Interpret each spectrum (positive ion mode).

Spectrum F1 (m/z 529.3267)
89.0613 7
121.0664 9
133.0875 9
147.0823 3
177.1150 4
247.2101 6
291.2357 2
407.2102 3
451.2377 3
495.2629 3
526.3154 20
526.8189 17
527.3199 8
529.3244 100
Tentative composition C26H51NaO7P+. This ion alone may not settle the call. Elutes at 7.1 min.

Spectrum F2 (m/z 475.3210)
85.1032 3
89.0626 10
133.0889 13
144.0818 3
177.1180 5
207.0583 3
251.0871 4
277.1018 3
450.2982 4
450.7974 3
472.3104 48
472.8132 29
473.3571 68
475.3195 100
Tentative composition C27H43N2O5+. The call may need more than this one scan. Much of the strong signal is not assigned to this ion. Elutes at 7.2 min.

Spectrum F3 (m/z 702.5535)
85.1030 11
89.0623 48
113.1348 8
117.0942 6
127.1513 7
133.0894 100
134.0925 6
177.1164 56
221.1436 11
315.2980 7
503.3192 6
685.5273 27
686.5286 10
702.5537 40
Precursor loses NH3 to 685.5273. Low-mass fragments fit 85.1030 C6H13+. No confident formula. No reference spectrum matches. Elutes at 7.2 min.

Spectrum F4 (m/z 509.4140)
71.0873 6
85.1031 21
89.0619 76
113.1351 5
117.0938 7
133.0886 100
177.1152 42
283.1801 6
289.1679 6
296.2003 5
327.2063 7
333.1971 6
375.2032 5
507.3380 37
Low-mass fragments fit 85.1031 C6H13+, 71.0873 C5H11+. No confident formula. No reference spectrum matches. Elutes at 7.3 min.

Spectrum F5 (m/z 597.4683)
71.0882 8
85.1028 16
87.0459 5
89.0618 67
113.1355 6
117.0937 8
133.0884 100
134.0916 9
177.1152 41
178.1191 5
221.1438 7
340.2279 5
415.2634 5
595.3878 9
Low-mass fragments fit 89.0618 C4H9O2+, 87.0459 C4H7O2+, 85.1028 C6H13+. Possible markers: 89.0618 (polyethylene glycol unit). No confident formula. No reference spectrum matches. Elutes at 7.3 min.

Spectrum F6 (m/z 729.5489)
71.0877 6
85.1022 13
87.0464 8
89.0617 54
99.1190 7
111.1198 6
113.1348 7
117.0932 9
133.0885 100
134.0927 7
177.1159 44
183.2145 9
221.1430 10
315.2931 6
Low-mass fragments fit 89.0617 C4H9O2+, 85.1022 C6H13+. Possible markers: 89.0617 (polyethylene glycol unit). No confident formula. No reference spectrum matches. Elutes at 7.3 min.

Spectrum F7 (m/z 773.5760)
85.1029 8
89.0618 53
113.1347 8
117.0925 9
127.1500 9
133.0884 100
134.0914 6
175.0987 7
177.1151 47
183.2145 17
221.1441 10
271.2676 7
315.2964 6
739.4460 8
Low-mass fragments fit 127.1500 C9H19+, 89.0618 C4H9O2+, 85.1029 C6H13+. Possible markers: 89.0618 (polyethylene glycol unit). No confident formula. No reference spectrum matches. Elutes at 7.4 min.

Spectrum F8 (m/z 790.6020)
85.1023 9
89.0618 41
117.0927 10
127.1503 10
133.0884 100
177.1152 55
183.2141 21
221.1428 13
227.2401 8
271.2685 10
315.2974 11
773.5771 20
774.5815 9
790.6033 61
Precursor loses NH3 to 773.5771. Low-mass fragments fit 127.1503 C9H19+, 89.0618 C4H9O2+, 85.1023 C6H13+. Possible markers: 89.0618 (polyethylene glycol unit). No confident formula. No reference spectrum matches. Elutes at 7.4 min.

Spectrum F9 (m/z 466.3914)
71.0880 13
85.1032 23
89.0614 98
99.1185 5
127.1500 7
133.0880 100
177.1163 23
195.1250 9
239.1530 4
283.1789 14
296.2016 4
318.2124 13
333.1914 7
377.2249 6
Low-mass fragments fit 127.1500 C9H19+, 89.0614 C4H9O2+, 85.1032 C6H13+. Possible markers: 89.0614 (polyethylene glycol unit). No confident formula. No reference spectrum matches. Elutes at 7.4 min.

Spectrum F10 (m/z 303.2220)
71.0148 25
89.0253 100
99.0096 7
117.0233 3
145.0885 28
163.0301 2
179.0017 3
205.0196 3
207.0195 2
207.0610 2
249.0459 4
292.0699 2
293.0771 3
Low-mass fragments fit 99.0096 C4H3O3+, 71.0148 C3H3O2+. No confident formula. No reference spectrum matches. Elutes at 7.5 min.

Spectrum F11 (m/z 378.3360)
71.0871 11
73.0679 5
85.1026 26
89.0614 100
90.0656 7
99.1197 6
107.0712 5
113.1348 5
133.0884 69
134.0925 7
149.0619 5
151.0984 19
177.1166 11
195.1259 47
Low-mass fragments fit 89.0614 C4H9O2+, 85.1026 C6H13+, 71.0871 C5H11+. Possible markers: 89.0614 (polyethylene glycol unit). No confident formula. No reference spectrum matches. Elutes at 7.6 min.

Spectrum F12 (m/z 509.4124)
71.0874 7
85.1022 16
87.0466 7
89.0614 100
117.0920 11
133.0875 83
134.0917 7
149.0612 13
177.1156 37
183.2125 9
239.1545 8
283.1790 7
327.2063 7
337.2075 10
Low-mass fragments fit 89.0614 C4H9O2+, 85.1022 C6H13+, 71.0874 C5H11+. Possible markers: 89.0614 (polyethylene glycol unit). No confident formula. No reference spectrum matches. Elutes at 7.7 min.

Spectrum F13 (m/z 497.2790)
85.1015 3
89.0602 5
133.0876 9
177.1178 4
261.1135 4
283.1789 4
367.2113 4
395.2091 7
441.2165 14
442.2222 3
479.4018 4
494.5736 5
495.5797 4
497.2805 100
Precursor loses C4H8 to 441.2165. Low-mass fragments fit 89.0602 C4H9O2+, 85.1015 C6H13+. Possible markers: 89.0602 (polyethylene glycol unit). No confident formula. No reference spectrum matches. Elutes at 7.7 min.

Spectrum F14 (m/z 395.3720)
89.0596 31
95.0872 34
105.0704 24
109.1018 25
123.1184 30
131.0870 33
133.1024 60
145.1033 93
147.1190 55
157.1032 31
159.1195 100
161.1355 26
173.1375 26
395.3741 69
Low-mass fragments fit 123.1184 C9H15+, 95.0872 C7H11+, 89.0596 C4H9O2+. Possible markers: 89.0596 (polyethylene glycol unit). No confident formula. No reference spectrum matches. Elutes at 7.8 min.

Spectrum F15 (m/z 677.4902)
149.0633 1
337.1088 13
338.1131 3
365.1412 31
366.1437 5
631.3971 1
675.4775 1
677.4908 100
Tentative composition C34H70NaO11+. This ion alone may not settle the call. Elutes at 7.8 min.

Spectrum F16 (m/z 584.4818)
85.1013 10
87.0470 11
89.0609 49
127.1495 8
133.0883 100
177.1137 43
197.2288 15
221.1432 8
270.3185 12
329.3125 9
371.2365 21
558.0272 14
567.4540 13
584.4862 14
Precursor loses NH3 to 567.4540. Low-mass fragments fit 127.1495 C9H19+, 89.0609 C4H9O2+, 85.1013 C6H13+. Possible markers: 89.0609 (polyethylene glycol unit). No confident formula. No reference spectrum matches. Elutes at 7.9 min.

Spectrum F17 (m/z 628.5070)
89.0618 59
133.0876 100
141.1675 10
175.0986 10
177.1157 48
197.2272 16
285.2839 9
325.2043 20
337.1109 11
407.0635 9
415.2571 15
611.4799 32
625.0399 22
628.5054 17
Tentative composition C32H70NO10+. A better scan would help confirm this. Elutes at 7.9 min.
Annotated peaks: 628.5054 = precursor; 611.4799 = C32H67O10+; 415.2571 = C18H39O10+; 197.2272 = C14H29+; 175.0986 = C8H15O4+; 133.0876 = C6H13O3+

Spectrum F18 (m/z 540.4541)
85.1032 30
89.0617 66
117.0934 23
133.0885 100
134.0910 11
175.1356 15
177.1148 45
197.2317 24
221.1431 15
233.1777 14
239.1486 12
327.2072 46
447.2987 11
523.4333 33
Tentative composition C28H62NO8+. A better scan would help confirm this. Elutes at 7.9 min.
Annotated peaks: 239.1486 = C10H23O6+; 85.1032 = C6H13+

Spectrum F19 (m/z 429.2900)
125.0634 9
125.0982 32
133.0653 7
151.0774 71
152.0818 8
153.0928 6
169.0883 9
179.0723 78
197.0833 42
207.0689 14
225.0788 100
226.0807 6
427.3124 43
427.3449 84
Likely formula C23H40O7 ([M+H]+, ion C23H41O7+). A better scan would help confirm this. Elutes at 7.9 min.
Annotated peaks: 225.0788 = C11H13O5+; 197.0833 = C10H13O4+; 179.0723 = C10H11O3+; 153.0928 = C9H13O2+; 151.0774 = C9H11O2+; 133.0653 = C9H9O+; 125.0982 = C8H13O+

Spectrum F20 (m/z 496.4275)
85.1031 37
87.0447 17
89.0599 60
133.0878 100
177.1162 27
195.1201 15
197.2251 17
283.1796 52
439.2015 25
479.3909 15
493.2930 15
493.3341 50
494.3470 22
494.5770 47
Tentative composition C26H58NO7+. A better scan would help confirm this. Elutes at 7.9 min.
Annotated peaks: 479.3909 = C26H55O7+; 197.2251 = C14H29+; 87.0447 = C4H7O2+; 85.1031 = C6H13+

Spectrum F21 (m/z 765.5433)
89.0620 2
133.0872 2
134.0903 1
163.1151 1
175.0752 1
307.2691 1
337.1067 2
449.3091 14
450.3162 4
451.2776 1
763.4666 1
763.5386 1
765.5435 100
Tentative composition C42H79NaO8P+. This ion alone may not settle the call. Elutes at 8.0 min.

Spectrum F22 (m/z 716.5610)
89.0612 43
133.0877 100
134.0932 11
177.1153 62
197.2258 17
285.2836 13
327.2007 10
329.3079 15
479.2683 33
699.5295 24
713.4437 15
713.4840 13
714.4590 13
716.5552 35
Tentative composition C36H78NO12+. A better scan would help confirm this. Elutes at 8.0 min.
Annotated peaks: 716.5552 = precursor; 699.5295 = C36H75O12+; 329.3079 = C20H41O3+; 327.2007 = C14H31O8+; 197.2258 = C14H29+; 133.0877 = C6H13O3+; 89.0612 = C4H9O2+

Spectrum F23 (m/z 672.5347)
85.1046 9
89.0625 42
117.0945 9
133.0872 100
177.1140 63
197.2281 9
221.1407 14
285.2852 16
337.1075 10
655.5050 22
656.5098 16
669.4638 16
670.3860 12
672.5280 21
Tentative composition C34H74NO11+. A better scan would help confirm this. Elutes at 8.0 min.
Possible structures for C34H70O11 [M+NH4]+ (probability): CCCCCCCCCCCCCCOCCOCCOCCOCCOCCOCCOCCOCCOCCOCCO: 16%; something else: 84%
Annotated peaks: 672.5280 = precursor; 655.5050 = C34H71O11+; 221.1407 = C10H21O5+; 197.2281 = C14H29+; 177.1140 = C8H17O4+; 133.0872 = C6H13O3+

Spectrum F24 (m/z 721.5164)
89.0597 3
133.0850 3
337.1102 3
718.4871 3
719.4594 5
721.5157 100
Tentative composition C36H74NaO12+. This ion alone may not settle the call. Elutes at 8.0 min.
Annotated peaks: 721.5157 = precursor; 133.0850 = C6H13O3+; 89.0597 = C4H9O2+

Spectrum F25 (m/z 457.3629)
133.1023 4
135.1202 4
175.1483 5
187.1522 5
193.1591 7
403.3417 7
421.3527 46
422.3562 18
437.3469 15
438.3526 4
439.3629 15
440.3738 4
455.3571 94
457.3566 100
Tentative composition C30H47O3+. What was isolated is the M+2 isotope of that ion. Elutes at 8.1 min.

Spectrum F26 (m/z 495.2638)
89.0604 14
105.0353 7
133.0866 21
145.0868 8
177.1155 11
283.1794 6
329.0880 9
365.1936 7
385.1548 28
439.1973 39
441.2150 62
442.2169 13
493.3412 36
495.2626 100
Tentative composition C30H40O4P+. A better scan would help confirm this. Elutes at 8.1 min.

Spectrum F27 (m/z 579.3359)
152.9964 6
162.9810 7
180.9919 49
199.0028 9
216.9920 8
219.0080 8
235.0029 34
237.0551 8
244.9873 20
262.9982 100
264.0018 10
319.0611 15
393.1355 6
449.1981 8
Tentative composition C28H52O10P+. A better scan would help confirm this. Elutes at 8.2 min.

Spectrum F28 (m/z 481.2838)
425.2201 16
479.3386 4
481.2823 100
Tentative composition C32H37N2O2+. A better scan would help confirm this. Elutes at 8.2 min.
Possible structures for C32H36N2O2 [M+H]+ (probability): 4-[4-(4-butoxyanilino)phenyl]-N-(4-butoxyphenyl)aniline, CCCCOc1ccc(Nc2ccc(-c3ccc(Nc4ccc(OCCCC)cc4)cc3)cc2)cc1: 6%; CCCCn1c2cc3c(=O)c4c(C)cc(C)cc4n(CCCC)c3cc2c(=O)c2c(C)cc(C)cc21: 5%; 2,5,9-tributyl-12H-quinolino[2,3-b]acridine-7,14-dione, CCCCc1ccc2[nH]c3cc4c(=O)c5cc(CCCC)ccc5n(CCCC)c4cc3c(=O)c2c1: 3%; something else: 86%
Annotated peaks: 481.2823 = precursor; 425.2201 = C28H29N2O2+

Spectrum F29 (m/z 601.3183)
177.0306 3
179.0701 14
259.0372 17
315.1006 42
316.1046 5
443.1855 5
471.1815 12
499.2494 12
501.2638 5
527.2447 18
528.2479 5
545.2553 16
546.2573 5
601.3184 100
Likely formula C28H51O10P ([M+Na]+, ion C28H51NaO10P+). A better scan would help confirm this. Elutes at 8.3 min.
Annotated peaks: 601.3184 = precursor; 545.2553 = C24H43NaO10P+; 527.2447 = C24H41NaO9P+; 471.1815 = C20H33NaO9P+

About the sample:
Species: Homo sapiens
Mass spectrometer: maXis
Preparation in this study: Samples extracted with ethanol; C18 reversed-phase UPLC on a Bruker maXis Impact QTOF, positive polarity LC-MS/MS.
Clinical group: healthy late preterm infant
Material: oral cavity swab
Method: C18 RP-UPLC maXis Impact positive mode
Keywords: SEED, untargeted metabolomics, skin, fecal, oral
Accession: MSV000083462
